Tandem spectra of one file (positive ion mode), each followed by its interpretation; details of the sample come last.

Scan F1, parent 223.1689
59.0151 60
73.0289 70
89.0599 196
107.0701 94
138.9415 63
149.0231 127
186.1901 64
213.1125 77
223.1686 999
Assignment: Tentative composition C14H23O2+. The call may need more than this one scan. The spectrum may be mixed. Eluted at 24.4 min. Collision energy 30.

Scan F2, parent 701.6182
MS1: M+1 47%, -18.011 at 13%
105.0700 79 C8H9+
117.0698 46 C9H9+
122.0963 24
131.0853 75 C10H11+
145.1008 28
187.1477 20
195.1161 13
201.1636 20
353.2831 19
355.2985 129
367.2985 54
384.3250 999
386.3373 14
401.3517 199
Assignment: Tentative composition C44H81N2O4+. Confidence 0.67. Eluted at 24.4 min. Collision energy 30.
Possible structures for C44H80N2O4 [M+H]+ (probability): CCCCCCC(O)CCCCCCCCCCC(=O)NCc1cccc(CNC(=O)CCCCCCCCCCC(O)CCCCCC)c1, p=51%; other, p=49%

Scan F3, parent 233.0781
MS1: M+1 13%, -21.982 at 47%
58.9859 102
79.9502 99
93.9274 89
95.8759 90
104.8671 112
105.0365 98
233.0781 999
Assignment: Ion formula C11H14NaO4+; adduct and structure open. Another ion of the same compound would help confirm this. Eluted at 24.4 min. Collision energy 30.

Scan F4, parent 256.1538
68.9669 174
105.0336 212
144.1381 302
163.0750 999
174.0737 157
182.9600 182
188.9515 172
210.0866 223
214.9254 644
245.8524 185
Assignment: Ion formula C13H22NO4+; adduct and structure open. Another ion of the same compound would help confirm this. The spectrum may be mixed. Eluted at 24.4 min. Collision energy 30.

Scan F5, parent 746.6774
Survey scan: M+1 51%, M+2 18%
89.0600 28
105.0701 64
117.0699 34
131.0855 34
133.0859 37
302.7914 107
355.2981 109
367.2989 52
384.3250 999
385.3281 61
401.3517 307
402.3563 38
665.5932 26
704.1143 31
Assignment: Candidate ion formulas, none certain: C44H93NO5P+, score 0.32. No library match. Eluted at 24.4 min. Collision energy 30.

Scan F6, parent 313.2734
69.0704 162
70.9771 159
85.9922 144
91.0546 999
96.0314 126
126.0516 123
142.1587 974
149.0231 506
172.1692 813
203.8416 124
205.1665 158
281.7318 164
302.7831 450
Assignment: No confident formula. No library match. The spectrum may be mixed. Eluted at 24.4 min. Collision energy 30.

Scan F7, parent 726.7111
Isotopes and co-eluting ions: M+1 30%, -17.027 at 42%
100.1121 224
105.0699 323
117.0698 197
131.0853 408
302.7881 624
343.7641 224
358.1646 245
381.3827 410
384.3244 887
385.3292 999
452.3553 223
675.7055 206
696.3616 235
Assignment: No confident formula. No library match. Eluted at 24.4 min. Collision energy 30.

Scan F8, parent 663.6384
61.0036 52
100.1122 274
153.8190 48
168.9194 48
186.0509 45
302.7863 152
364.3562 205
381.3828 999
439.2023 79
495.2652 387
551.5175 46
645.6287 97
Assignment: Ion formula C42H83N2O3+; adduct and structure open. Another ion of the same compound would help confirm this. The spectrum may be mixed. Eluted at 24.4 min. Collision energy 30.

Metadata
MS platform: Thermo Q Exactive HF-X Orbitrap
Preparation in this study: Cells treated 24 h, MTBE/methanol lipid extraction with SPLASH LIPIDOMIX internal standard; reversed phase C30 LC, Q Exactive HF-X, polarity switching, MS 200-1400 m/z.
Sample metadata: run type: pooled QC; method: data-dependent MS2, positive mode; chromatography: Reversed phase; Thermo Accucore C30 (150 x 2.1mm,2.6um); material: Hep3B Cells
Data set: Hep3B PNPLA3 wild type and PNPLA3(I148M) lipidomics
